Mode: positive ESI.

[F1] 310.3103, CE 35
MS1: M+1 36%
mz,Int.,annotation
57.071,156,C4H9+
69.071,274,C5H9+
70.066,158,C4H8N+
83.086,254,C6H11+
84.081,999,C5H10N+
95.086,198,C7H11+
97.102,221,C7H13+
129.102,254,
226.071,208,
274.092,147,
275.273,240,
292.102,141,
304.875,199,
310.310,311,C20H40NO+ (precursor)
The ion is C20H40NO+. Eluted at 10.2 min.

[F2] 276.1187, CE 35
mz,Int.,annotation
70.066,514,C4H8N+
84.045,556,C4H6NO+
84.081,265,C5H10N+
101.071,274,C4H9N2O+
112.087,275,C5H10N3+
116.071,251,C5H10NO2+
129.066,177,C5H9N2O2+
129.102,195,C6H13N2O+
130.050,514,C5H8NO3+
148.060,195,C5H10NO4+
158.093,317,C6H12N3O2+
175.119,999,
240.098,169,C10H14N3O4+ loss of 2 H2O
241.082,263,C10H13N2O5+ loss of H2O + NH3
The ion is C10H18N3O6+. Likely class: Carboxylic acids and derivatives. The spectrum may be mixed. Eluted at 10.2 min.

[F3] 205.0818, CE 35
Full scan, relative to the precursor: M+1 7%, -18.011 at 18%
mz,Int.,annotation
70.066,132,C4H8N+
76.040,212,C2H6NO2+
84.045,578,C4H6NO+
88.040,182,C3H6NO2+
102.055,108,C4H8NO2+
116.034,135,C4H6NO3+ loss of C3H7NO2
130.050,271,C5H8NO3+ loss of C2H5NO2
134.045,999,C4H8NO4+ loss of C3H5NO
138.055,103,
142.050,184,C6H8NO3+ loss of CH5NO2
144.066,176,C6H10NO3+ loss of CH3NO2
149.023,299,
187.071,355,C7H11N2O4+ loss of H2O
205.082,196,C7H13N2O5+ (precursor)
Tentatively glycyl-glutamate, NCC(=O)NC(CCC(=O)O)C(=O)O or a related isomer (C7H12N2O5, [M+H]+). Eluted at 10.2 min.
Chance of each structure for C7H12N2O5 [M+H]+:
- glycyl-glutamate, NCC(=O)NC(CCC(=O)O)C(=O)O: 0.57
- something else: 0.43

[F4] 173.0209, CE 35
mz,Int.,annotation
70.066,30,
98.985,999,H4O4P+ loss of C3H6O2
114.055,38,
Tentatively Glycerol 3-phosphate, O=P(O)(O)OCC(O)CO (C3H9O6P, [M+H]+). Eluted at 10.2 min.
Chance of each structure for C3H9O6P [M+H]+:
- Glycerol 3-phosphate, O=P(O)(O)OCC(O)CO: 0.52
- Glycerol 2-phosphate, O=P(O)(O)OC(CO)CO: 0.13
- something else: 0.35

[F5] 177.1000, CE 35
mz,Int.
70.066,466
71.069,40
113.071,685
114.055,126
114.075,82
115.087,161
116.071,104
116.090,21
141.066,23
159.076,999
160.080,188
Fragments with one fitting formula: 116.071 C5H10NO2+, 115.087 C5H11N2O+, 113.071 C5H9N2O+, 70.066 C4H8N+. Commonly read as 70.066 (proline immonium), though other structures fit. Formula: undetermined. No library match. The spectrum may be mixed. Eluted at 10.2 min.

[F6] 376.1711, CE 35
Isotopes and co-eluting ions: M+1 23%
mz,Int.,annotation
70.066,331,C4H8N+
84.045,355,C4H6NO+
84.081,392,C5H10N+
86.061,310,C4H8NO+
86.097,999,C5H12N+
102.055,266,C4H8NO2+
129.102,452,C6H13N2O+
132.102,438,C6H14NO2+
148.061,159,C5H10NO4+
181.061,323,C8H9N2O3+
189.087,735,C7H13N2O4+
199.071,249,C8H11N2O4+
201.123,282,C9H17N2O3+
227.066,229,C9H11N2O5+
Tentatively Leu-Glu-Asp, CC(C)CC(N)C(=O)NC(CCC(=O)O)C(=O)NC(CC(=O)O)C(=O)O or a related isomer (C15H25N3O8, [M+H]+). Eluted at 10.2 min.

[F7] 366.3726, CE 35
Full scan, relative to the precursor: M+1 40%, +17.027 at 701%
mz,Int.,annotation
70.066,999,C4H8N+
83.086,155,C6H11+
84.081,386,C5H10N+
86.061,145,C4H8NO+
86.097,145,C5H12N+
97.102,183,C7H13+
127.087,367,
129.103,333,
135.117,129,C10H15+
155.082,170,
186.124,138,
304.861,131,
304.882,200,
366.373,129,C24H48NO+ (precursor)
Ion formula probably C24H48NO+. Eluted at 10.2 min.

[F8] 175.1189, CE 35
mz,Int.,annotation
70.066,360,C4H8N+
113.071,500,C5H9N2O+ loss of CH6N2O
114.055,103,C5H8NO2+ loss of CH7N3
115.087,152,C5H11N2O+ loss of CH4N2O
116.071,90,C5H10NO2+ loss of CH5N3
159.076,999,
175.119,24,C6H15N4O2+ (precursor)
The ion is C6H15N4O2+. The spectrum may be mixed. Eluted at 10.2 min.

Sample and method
Organism: Bacteroides thetaiotaomicron
Acquired on: Thermo Q-Exactive HF
Preparation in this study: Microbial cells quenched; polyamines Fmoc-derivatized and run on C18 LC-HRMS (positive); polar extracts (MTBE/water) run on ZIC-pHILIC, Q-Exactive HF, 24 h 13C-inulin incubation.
Strain: ATCC 29148
Method: HILIC-HRMS
Material: microbial cells
Treatment: 13C-labelled inulin tracer
Time: 24 h
Data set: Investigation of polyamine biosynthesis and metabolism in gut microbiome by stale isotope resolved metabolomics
